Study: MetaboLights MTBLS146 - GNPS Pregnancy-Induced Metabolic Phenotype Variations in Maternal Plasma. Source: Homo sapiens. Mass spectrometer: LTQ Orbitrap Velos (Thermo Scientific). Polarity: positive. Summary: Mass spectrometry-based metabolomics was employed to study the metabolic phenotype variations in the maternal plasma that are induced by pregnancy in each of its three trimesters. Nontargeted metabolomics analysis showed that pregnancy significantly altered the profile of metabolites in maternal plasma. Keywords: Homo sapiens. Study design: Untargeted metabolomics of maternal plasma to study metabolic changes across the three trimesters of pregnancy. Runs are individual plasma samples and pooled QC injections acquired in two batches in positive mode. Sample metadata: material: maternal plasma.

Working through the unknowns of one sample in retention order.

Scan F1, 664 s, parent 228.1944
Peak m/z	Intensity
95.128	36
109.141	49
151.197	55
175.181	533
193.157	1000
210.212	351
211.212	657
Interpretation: Composition C13H26NO2+; not identified further. This scan alone may not settle the call. Some main peaks are unassigned, so the spectrum may be mixed.

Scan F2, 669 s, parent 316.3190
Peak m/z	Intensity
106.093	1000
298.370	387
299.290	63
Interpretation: Ion formula probably C19H42NO2+. This scan alone may not settle the call. Some main peaks are unassigned, so the spectrum may be mixed.

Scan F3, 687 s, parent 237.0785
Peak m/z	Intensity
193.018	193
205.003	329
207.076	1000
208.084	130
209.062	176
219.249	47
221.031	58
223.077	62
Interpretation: Likely siloxane background ion. This scan alone may not settle the call. (p = 0.93)

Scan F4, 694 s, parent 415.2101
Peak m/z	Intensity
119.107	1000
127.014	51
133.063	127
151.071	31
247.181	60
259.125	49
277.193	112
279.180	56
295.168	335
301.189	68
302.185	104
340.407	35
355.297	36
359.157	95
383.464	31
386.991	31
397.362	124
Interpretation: Ion formula probably C24H31O6+. This scan alone may not settle the call. (p = 0.76).
Peaks: 119.107 = C6H15O2+ | 277.193 = C21H25+ | 295.168 = C20H23O2+

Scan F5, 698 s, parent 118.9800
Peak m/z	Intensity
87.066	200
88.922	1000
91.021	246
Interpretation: Likely inorganic or metal-containing ion. This scan alone may not settle the call. (p = 0.78)

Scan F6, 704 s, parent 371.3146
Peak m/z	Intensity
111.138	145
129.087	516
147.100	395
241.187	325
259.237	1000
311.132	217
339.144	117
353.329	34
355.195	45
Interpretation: Ion formula probably C22H43O4+. This scan alone may not settle the call. Some main peaks are unassigned, so the spectrum may be mixed.

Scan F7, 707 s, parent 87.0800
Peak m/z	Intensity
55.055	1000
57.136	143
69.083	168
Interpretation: Likely formula C5H10O ([M+H]+, ion C5H11O+). (p = 0.73).
Peaks: 55.055 = C4H7+ (loss of CH4O)
Structure candidates for C5H10O [M+H]+, most likely first: 2-methylbutanal, CCC(C)C=O, p=0.25 | Methyl isopropyl ketone, CC(=O)C(C)C, p=0.04 | 3-Pentanone, CCC(=O)CC, p=0.03 | something else, p=0.68

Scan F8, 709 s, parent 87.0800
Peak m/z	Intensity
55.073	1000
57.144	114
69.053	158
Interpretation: Ion formula probably C5H11O+. This scan alone may not settle the call. Some main peaks are unassigned, so the spectrum may be mixed.

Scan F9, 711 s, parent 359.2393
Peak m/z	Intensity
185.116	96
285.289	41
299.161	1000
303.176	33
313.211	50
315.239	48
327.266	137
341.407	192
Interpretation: Likely siloxane background ion. This scan alone may not settle the call. (p = 0.93)

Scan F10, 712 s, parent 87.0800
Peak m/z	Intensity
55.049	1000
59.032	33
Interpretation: Ion formula probably C5H11O+. This scan alone may not settle the call. Some main peaks are unassigned, so the spectrum may be mixed.

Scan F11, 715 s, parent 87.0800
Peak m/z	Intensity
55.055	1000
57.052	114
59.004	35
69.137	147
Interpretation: Likely formula C5H10O ([M+H]+, ion C5H11O+). Likely class: Organooxygen compounds. This scan alone may not settle the call. (p = 0.91).
Peaks: 55.055 = C4H7+ (loss of CH4O)
Structure candidates for C5H10O [M+H]+, most likely first: Pentanal, CCCCC=O, p=0.06 | 2-Pentanone, CCCC(C)=O, p=0.05 | Isovaleraldehyde, CC(C)CC=O, p=0.04 | something else, p=0.85

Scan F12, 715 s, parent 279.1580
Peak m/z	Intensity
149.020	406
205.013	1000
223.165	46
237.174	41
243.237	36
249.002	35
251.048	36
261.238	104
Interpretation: Composition C16H23O4+; not identified further. This scan alone may not settle the call. Some main peaks are unassigned, so the spectrum may be mixed.

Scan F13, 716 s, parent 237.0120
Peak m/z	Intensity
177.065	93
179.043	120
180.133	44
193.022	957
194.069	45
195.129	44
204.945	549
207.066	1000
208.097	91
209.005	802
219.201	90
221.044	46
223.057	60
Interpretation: Likely inorganic or metal-containing ion. This scan alone may not settle the call. (p = 0.78)

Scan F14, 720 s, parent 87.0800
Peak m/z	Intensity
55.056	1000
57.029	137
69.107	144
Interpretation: Composition C5H11O+; not identified further. This scan alone may not settle the call. Some main peaks are unassigned, so the spectrum may be mixed.

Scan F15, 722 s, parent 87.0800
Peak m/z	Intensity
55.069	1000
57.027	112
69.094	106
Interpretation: Composition C5H11O+; not identified further. This scan alone may not settle the call. Some main peaks are unassigned, so the spectrum may be mixed.
